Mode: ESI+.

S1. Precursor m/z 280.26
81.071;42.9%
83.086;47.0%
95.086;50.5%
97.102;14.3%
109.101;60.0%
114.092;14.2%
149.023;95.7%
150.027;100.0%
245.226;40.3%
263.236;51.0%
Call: No confident formula. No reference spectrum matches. Eluted at 6.7 min.

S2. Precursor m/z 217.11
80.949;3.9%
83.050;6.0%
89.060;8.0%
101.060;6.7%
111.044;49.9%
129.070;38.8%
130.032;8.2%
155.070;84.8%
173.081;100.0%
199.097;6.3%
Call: Small ions: 83.050 C5H7O+. No confident formula. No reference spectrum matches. Eluted at 6.8 min.

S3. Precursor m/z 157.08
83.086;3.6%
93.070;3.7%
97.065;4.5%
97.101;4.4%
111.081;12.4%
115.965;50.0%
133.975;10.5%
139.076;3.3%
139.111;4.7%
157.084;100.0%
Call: Small ions: 97.101 C7H13+, 93.070 C7H9+, 83.086 C6H11+. No confident formula. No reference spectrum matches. Eluted at 6.8 min.

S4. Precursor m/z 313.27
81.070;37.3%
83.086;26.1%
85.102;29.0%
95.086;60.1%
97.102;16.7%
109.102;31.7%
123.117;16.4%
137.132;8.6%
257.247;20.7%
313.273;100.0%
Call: Small ions: 109.102 C8H13+, 97.102 C7H13+, 95.086 C7H11+, 85.102 C6H13+, 83.086 C6H11+, 81.070 C6H9+. No confident formula. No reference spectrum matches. Eluted at 6.9 min.

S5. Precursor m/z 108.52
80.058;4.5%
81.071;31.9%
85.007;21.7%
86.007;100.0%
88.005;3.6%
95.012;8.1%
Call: No confident formula. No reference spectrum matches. Eluted at 6.9 min.

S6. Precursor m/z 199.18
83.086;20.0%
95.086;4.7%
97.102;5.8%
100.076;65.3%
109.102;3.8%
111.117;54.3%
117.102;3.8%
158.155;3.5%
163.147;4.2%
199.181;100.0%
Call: Small ions: 158.155 C9H20NO+, 117.102 C5H13N2O+, 111.117 C8H15+, 109.102 C8H13+, 100.076 C5H10NO+, 97.102 C7H13+, 95.086 C7H11+, 83.086 C6H11+. No confident formula. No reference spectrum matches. Eluted at 6.9 min.

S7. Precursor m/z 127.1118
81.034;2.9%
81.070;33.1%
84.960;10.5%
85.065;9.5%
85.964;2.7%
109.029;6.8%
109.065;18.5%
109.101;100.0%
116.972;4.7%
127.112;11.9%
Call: Small ions: 109.101 C8H13+, 85.065 C5H9O+, 81.070 C6H9+. No confident formula. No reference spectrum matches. Eluted at 7.1 min.

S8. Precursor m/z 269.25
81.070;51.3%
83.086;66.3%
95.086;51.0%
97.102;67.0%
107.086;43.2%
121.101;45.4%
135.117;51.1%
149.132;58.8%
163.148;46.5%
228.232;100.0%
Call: Small ions: 83.086 C6H11+. No confident formula. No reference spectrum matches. Eluted at 7.2 min.

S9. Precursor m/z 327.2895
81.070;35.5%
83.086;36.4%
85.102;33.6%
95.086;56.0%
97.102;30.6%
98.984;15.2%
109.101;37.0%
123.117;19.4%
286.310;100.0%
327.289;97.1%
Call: Small ions: 123.117 C9H15+, 109.101 C8H13+, 97.102 C7H13+, 95.086 C7H11+, 85.102 C6H13+, 83.086 C6H11+, 81.070 C6H9+. No confident formula. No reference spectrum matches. Eluted at 7.2 min.

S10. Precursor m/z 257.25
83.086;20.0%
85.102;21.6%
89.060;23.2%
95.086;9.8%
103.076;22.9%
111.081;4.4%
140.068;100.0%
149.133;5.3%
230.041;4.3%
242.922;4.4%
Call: Small ions: 89.060 C4H9O2+, 85.102 C6H13+, 83.086 C6H11+. Commonly read as 89.060 (polyethylene glycol unit), though other structures fit. No confident formula. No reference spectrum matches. Eluted at 7.4 min.

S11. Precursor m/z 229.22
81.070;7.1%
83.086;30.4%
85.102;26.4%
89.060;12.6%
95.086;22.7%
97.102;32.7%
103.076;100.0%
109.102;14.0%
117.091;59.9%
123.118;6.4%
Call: No confident formula. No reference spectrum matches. Eluted at 7.4 min.

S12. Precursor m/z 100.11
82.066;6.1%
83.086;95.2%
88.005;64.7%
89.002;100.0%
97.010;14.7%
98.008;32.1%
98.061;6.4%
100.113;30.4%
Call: No confident formula. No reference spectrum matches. Eluted at 7.5 min.

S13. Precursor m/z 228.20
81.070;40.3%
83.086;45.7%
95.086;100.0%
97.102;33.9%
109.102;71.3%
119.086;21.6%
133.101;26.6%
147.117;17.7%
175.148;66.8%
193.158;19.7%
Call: No confident formula. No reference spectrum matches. Eluted at 7.5 min.

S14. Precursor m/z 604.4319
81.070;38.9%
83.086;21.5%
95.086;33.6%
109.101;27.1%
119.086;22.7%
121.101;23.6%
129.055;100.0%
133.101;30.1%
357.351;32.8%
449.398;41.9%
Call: Small ions: 133.101 C10H13+, 121.101 C9H13+, 119.086 C9H11+, 109.101 C8H13+, 95.086 C7H11+, 83.086 C6H11+, 81.070 C6H9+. No confident formula. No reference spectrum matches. Eluted at 7.5 min.

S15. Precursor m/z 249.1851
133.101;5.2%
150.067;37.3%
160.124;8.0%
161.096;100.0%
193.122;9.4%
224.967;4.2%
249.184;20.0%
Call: Small ions: 133.101 C10H13+. No confident formula. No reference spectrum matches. Eluted at 7.5 min.

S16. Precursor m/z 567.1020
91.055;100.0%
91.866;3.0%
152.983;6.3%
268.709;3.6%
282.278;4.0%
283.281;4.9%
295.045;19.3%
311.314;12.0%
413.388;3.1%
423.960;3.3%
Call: Small ions: 91.055 C7H7+. Commonly read as 91.055 (benzyl or tropylium), though other structures fit. No confident formula. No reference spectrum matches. Eluted at 7.6 min.

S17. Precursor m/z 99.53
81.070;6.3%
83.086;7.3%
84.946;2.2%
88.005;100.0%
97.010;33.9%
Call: No confident formula. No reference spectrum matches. Eluted at 7.6 min.

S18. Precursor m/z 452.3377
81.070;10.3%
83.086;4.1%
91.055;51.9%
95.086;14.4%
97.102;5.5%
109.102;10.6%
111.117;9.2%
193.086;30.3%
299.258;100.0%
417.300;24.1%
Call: Small ions: 111.117 C8H15+, 109.102 C8H13+, 97.102 C7H13+, 95.086 C7H11+, 91.055 C7H7+, 81.070 C6H9+. Commonly read as 91.055 (benzyl or tropylium), though other structures fit. No confident formula. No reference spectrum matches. Eluted at 7.7 min.

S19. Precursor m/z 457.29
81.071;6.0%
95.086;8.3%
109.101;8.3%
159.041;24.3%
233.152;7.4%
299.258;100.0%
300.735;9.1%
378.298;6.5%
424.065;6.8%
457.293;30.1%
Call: Small ions: 109.101 C8H13+, 95.086 C7H11+, 81.071 C6H9+. No confident formula. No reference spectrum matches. Eluted at 7.7 min.

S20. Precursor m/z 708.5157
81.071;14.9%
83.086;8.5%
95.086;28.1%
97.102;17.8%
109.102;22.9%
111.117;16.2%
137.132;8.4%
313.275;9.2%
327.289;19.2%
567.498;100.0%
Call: Small ions: 137.132 C10H17+, 111.117 C8H15+, 109.102 C8H13+, 97.102 C7H13+, 95.086 C7H11+, 83.086 C6H11+, 81.071 C6H9+. No confident formula. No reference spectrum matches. Eluted at 7.8 min.

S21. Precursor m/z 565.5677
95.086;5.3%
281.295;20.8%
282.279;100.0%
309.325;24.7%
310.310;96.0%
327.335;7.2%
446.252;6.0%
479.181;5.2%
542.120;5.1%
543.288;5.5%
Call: Small ions: 95.086 C7H11+. No confident formula. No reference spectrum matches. Eluted at 7.9 min.

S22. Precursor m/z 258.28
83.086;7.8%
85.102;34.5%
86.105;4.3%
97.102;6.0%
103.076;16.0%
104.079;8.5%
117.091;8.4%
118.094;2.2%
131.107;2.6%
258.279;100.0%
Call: Small ions: 85.102 C6H13+. No confident formula. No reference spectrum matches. Eluted at 7.9 min.

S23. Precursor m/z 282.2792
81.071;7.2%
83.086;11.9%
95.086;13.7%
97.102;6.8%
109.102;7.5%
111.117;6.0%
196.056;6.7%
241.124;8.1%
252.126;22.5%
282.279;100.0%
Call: Small ions: 111.117 C8H15+, 109.102 C8H13+, 97.102 C7H13+, 95.086 C7H11+, 83.086 C6H11+, 81.071 C6H9+. No confident formula. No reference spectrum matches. Eluted at 8.0 min.

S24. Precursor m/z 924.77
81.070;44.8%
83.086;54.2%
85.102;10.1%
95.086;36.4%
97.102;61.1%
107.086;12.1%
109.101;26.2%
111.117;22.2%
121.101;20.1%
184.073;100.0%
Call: Small ions: 121.101 C9H13+, 111.117 C8H15+, 109.101 C8H13+, 107.086 C8H11+, 97.102 C7H13+, 95.086 C7H11+, 85.102 C6H13+, 83.086 C6H11+, 81.070 C6H9+. No confident formula. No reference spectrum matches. Eluted at 8.0 min.

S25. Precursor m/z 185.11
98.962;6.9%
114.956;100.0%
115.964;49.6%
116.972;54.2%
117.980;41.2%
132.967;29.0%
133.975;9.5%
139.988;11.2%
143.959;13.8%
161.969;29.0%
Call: Reads as inorganic or metal-containing ion. Eluted at 8.2 min.

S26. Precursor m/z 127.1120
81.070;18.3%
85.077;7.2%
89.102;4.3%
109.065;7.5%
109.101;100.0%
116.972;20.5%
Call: Small ions: 109.101 C8H13+, 85.077 C4H9N2+, 81.070 C6H9+. No confident formula. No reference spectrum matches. Eluted at 8.3 min.

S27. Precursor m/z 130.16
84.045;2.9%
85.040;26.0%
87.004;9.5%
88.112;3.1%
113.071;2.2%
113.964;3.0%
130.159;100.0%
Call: Small ions: 88.112 C5H14N+. No confident formula. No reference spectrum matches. Eluted at 8.4 min.

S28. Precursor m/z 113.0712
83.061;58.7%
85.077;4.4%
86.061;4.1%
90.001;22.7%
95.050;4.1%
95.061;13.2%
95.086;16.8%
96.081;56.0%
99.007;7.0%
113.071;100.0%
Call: Small ions: 95.061 C5H7N2+, 86.061 C4H8NO+, 85.077 C4H9N2+, 83.061 C4H7N2+. No confident formula. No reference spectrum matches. Eluted at 8.4 min.

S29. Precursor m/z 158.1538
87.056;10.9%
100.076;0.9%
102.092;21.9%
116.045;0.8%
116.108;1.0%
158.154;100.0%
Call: Small ions: 102.092 C5H12NO+. No confident formula. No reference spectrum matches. Eluted at 8.4 min.

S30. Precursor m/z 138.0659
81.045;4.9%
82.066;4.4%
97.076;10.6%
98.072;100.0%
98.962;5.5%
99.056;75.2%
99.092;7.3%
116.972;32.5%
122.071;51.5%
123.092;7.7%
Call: Small ions: 122.071 C6H8N3+, 99.056 C4H7N2O+. No confident formula. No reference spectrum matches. Eluted at 8.5 min.

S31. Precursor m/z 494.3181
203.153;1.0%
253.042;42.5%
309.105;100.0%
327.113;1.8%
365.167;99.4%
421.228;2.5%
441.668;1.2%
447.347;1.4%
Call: No confident formula. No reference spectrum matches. Eluted at 8.6 min.

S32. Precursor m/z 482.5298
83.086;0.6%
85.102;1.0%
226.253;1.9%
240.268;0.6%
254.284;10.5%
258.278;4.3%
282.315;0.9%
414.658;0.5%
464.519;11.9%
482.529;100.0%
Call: Small ions: 85.102 C6H13+. No confident formula. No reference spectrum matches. Eluted at 8.7 min.

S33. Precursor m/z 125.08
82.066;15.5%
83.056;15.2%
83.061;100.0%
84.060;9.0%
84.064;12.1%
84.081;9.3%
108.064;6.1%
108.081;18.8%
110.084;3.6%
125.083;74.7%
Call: No confident formula. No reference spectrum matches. Eluted at 8.8 min.

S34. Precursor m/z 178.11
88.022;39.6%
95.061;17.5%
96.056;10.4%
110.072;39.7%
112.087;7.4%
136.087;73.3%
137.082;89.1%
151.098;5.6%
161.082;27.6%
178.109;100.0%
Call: Small ions: 136.087 C7H10N3+, 95.061 C5H7N2+. No confident formula. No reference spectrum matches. Eluted at 8.8 min.

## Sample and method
Source: Streptomyces albus
Instrument: Q Exactive
Preparation in this study: Grown on ISP2 agar 6 days; extracted with butanol or methanol; Q Exactive LC-MS/MS.
Extract: methanol
Medium: ISP2 agar
Strain: J1074
Time: 6 days
Dataset: Streptomyces albus J1074
